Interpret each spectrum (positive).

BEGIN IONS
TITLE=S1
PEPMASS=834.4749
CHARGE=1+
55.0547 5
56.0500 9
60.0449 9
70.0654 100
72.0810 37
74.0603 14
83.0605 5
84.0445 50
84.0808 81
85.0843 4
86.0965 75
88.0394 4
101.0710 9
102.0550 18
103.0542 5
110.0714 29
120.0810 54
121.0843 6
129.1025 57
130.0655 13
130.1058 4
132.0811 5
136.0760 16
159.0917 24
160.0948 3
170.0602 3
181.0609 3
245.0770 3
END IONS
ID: Fragments with one fitting formula: 129.1025 C6H13N2O+, 120.0810 C8H10N+, 86.0965 C5H12N+, 84.0808 C5H10N+, 70.0654 C4H8N+. Possible markers: 120.0810 (phenylalanine immonium), 86.0965 (leucine or isoleucine immonium), 84.0808 (lysine or pipecolate immonium). Formula: undetermined. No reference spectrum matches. Eluted at 4.3 min.

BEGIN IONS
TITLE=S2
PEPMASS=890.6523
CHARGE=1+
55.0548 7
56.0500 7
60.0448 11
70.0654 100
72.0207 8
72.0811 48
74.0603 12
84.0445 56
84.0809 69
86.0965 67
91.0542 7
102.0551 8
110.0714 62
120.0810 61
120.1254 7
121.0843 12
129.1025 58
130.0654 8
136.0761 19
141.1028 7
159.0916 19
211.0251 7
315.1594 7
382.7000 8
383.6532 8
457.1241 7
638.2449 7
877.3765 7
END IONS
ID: Fragments with one fitting formula: 120.0810 C8H10N+, 110.0714 C5H8N3+, 86.0965 C5H12N+, 84.0809 C5H10N+, 70.0654 C4H8N+. Possible markers: 120.0810 (phenylalanine immonium), 110.0714 (histidine immonium), 86.0965 (leucine or isoleucine immonium). Formula: undetermined. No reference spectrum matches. Eluted at 4.5 min.

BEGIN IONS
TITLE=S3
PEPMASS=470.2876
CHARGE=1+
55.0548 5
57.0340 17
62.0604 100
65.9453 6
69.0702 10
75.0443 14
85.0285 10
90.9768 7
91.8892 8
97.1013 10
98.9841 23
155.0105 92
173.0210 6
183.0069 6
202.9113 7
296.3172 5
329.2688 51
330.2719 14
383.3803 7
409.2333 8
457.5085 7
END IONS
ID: Precursor loses C2H8NO4P to 329.2688. Assigned ions: 329.2688 C19H37O4+, 155.0105 C3H8O5P+, 98.9841 H4O4P+, 75.0443 C3H7O2+, 62.0604 C2H8NO+, 57.0340 C3H5O+. Tentatively the lipid LPE 16:0;O (C21H44NO8P, [M+H]+). Confidence 0.66. Eluted at 4.8 min.

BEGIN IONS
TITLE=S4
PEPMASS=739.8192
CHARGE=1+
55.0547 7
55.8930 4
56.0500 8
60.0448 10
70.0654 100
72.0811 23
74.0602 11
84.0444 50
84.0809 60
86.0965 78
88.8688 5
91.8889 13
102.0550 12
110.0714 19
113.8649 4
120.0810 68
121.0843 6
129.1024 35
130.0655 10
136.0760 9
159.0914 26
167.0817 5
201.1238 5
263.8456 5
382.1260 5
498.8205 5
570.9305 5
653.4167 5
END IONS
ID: Fragments with one fitting formula: 120.0810 C8H10N+, 86.0965 C5H12N+, 84.0809 C5H10N+, 84.0444 C4H6NO+, 70.0654 C4H8N+. Possible markers: 120.0810 (phenylalanine immonium), 86.0965 (leucine or isoleucine immonium), 84.0809 (lysine or pipecolate immonium). Formula: undetermined. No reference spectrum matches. Eluted at 4.8 min.

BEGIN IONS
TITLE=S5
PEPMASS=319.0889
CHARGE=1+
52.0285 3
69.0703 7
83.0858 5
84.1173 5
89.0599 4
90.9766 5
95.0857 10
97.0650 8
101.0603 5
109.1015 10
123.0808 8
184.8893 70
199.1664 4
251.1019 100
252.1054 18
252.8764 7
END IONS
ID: Fragments with one fitting formula: 123.0808 C8H11O+, 109.1015 C8H13+, 97.0650 C6H9O+, 95.0857 C7H11+, 69.0703 C5H9+. Formula: undetermined. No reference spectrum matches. Eluted at 4.9 min.

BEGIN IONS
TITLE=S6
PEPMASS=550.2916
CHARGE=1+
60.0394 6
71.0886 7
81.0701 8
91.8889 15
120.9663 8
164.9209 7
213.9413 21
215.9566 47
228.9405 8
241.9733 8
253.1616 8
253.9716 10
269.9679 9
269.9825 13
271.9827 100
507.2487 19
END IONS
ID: Composition C27H46NNaO7P+; not identified further. This ion alone may not settle the call. Eluted at 5.2 min.

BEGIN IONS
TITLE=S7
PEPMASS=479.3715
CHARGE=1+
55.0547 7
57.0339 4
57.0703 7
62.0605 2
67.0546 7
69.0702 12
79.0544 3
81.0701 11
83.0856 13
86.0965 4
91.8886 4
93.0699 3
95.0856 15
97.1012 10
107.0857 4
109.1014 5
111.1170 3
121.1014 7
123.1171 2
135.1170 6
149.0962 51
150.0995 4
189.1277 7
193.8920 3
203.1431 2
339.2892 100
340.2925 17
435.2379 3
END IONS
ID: Likely formula C29H50O5 ([M+H]+, ion C29H51O5+). A better scan would help confirm this. Confidence 0.77. Eluted at 5.2 min.
Candidates for C29H50O5 [M+H]+, with the chance of each: Cc1c(C)c2c(c(C)c1O)CCC(C)(CCCC(C)CCCC(C)(O)CCC(O)C(C)(C)O)O2 (24%); Cc1c(C)c2c(c(C)c1O)CCC(C)(CCCC(CO)CCCC(CO)CCCC(C)CO)O2 (7%); CCC(O)C(O)CCC(C)(O)CCCC(C)CCCC1(C)CCc2c(C)c(O)c(C)c(C)c2O1 (4%); not listed (65%)

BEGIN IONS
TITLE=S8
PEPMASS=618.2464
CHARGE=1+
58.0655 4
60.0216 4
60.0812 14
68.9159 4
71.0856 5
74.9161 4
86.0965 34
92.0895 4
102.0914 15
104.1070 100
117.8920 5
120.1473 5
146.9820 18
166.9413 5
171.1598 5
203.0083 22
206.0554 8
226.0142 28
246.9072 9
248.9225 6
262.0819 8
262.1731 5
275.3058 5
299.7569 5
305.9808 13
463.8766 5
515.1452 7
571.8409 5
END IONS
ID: Fragments with one fitting formula: 104.1070 C5H14NO+, 102.0914 C5H12NO+, 86.0965 C5H12N+, 60.0812 C3H10N+. Possible markers: 104.1070 (choline), 86.0965 (leucine or isoleucine immonium). Formula: undetermined. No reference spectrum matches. Eluted at 5.2 min.

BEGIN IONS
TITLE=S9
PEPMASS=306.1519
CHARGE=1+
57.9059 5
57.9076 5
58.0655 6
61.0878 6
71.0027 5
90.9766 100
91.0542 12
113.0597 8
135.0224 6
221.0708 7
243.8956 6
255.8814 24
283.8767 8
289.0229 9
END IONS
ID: Fragments with one fitting formula: 113.0597 C6H9O2+, 91.0542 C7H7+, 58.0655 C3H8N+. Formula: undetermined. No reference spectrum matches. Eluted at 5.2 min.

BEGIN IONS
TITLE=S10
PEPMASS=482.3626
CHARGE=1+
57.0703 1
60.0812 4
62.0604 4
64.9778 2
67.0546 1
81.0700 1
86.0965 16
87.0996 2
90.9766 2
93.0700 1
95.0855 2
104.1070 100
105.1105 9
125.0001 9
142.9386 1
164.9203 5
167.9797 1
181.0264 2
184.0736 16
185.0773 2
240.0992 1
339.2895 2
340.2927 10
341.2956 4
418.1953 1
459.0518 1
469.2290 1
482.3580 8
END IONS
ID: Fragments: 184.0736 C5H15NO4P+, 104.1070 C5H14NO+, 86.0965 C5H12N+. Tentatively the lipid LPC O-16:0 (C24H52NO6P, [M+H]+). Confidence 0.57. Eluted at 5.4 min.

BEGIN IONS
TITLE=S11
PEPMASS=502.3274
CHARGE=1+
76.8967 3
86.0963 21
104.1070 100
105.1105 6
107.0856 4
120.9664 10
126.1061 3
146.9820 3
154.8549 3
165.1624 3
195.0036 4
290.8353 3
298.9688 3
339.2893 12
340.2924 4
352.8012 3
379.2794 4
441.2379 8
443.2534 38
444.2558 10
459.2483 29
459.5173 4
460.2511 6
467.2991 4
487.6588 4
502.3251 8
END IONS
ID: Precursor loses C3H9N to 443.2534. Probably LPC O-16:1, C24H50NO6P, as [M+Na]+. This ion alone may not settle the call. Confidence 0.84. Eluted at 5.4 min.

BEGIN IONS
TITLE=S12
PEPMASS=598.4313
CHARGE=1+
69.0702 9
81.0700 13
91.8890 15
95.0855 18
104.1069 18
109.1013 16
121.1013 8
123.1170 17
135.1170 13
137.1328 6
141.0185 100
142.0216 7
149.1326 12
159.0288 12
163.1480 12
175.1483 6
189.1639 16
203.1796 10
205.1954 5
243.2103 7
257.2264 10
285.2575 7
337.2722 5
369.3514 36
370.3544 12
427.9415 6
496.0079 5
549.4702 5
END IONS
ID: Fragment formulas: 369.3514 C27H45+, 141.0185 C6H5O4+, 123.1170 C9H15+, 95.0855 C7H11+. Best ion formula, uncertain: C33H60NO8+. Confidence 0.59. Eluted at 5.5 min.

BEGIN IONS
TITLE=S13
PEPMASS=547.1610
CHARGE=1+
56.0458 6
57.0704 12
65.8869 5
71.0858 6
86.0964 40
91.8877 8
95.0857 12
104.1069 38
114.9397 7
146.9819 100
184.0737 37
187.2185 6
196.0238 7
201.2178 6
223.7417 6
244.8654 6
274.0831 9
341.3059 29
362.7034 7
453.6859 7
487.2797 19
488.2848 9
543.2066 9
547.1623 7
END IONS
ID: Fragments with one fitting formula: 104.1069 C5H14NO+, 95.0857 C7H11+, 86.0964 C5H12N+, 71.0858 C5H11+. Possible markers: 104.1069 (choline). Formula: undetermined. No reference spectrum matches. Eluted at 5.6 min.

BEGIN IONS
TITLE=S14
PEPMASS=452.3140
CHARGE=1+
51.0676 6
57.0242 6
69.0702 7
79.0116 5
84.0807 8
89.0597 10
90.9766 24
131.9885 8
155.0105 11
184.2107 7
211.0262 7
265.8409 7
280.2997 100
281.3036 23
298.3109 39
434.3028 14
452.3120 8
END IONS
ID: Precursor loses H2O to 434.3028. Assigned ions: 434.3028 C22H45NO5P+, 298.3109 C19H40NO+, 280.2997 C19H38N+, 155.0105 C3H8O5P+, 84.0807 C5H10N+, 69.0702 C5H9+. Tentatively the lipid LPE O-17:1 (C22H46NO6P, [M+H]+). Confidence 0.61. Eluted at 5.6 min.

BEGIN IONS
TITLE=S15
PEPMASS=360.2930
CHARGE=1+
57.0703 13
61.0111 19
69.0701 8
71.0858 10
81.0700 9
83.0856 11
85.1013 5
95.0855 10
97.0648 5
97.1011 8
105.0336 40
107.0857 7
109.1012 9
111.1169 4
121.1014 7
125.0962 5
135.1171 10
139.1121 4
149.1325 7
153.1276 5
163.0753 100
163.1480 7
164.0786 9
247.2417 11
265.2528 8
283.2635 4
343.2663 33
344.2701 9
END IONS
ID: Precursor loses NH3 to 343.2663. Fragments with one fitting formula: 135.1171 C10H15+, 95.0855 C7H11+, 83.0856 C6H11+, 71.0858 C5H11+, 57.0703 C4H9+. Tentative formulas, best first: C20H42NO2S+ (score 0.36, explains 92%). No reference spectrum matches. Eluted at 5.6 min.

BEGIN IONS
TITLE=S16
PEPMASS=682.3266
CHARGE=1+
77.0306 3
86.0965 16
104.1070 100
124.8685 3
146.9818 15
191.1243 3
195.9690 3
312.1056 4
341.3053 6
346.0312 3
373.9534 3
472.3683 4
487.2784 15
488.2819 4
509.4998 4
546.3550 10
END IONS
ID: Fragments with one fitting formula: 104.1070 C5H14NO+, 86.0965 C5H12N+. Possible markers: 104.1070 (choline), 86.0965 (leucine or isoleucine immonium). Formula: undetermined. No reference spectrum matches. Eluted at 5.7 min.

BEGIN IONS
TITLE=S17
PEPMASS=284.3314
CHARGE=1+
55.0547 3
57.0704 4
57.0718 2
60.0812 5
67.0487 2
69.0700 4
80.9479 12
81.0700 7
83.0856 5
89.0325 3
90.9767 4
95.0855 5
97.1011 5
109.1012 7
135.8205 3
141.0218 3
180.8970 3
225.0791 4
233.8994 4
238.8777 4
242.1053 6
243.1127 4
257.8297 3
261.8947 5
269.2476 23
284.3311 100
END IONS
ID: Best ion formula, uncertain: C19H42N+. This spectrum alone may not be enough to confirm it. Eluted at 5.9 min.

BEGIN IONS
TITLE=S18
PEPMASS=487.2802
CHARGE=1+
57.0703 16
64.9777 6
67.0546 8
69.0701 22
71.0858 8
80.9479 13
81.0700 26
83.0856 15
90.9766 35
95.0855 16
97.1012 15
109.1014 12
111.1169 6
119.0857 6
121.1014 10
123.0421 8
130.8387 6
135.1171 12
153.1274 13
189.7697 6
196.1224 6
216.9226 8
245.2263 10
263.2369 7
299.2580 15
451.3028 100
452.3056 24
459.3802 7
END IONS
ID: Precursor loses HCl to 451.3028. Fragments with one fitting formula: 97.1012 C7H13+, 95.0855 C7H11+, 81.0700 C6H9+, 69.0701 C5H9+, 57.0703 C4H9+. Formula: undetermined. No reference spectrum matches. Eluted at 6.3 min.

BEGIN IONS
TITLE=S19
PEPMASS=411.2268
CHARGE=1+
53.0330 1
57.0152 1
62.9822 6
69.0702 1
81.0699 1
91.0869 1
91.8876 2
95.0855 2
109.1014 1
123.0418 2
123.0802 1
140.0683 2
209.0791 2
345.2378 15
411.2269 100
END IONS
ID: Fragments with one fitting formula: 123.0802 C8H11O+, 109.1014 C8H13+, 95.0855 C7H11+, 81.0699 C6H9+, 69.0702 C5H9+. Formula: undetermined. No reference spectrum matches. Eluted at 6.8 min.

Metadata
Source: Homo sapiens
Mass spectrometer: Q Exactive
Study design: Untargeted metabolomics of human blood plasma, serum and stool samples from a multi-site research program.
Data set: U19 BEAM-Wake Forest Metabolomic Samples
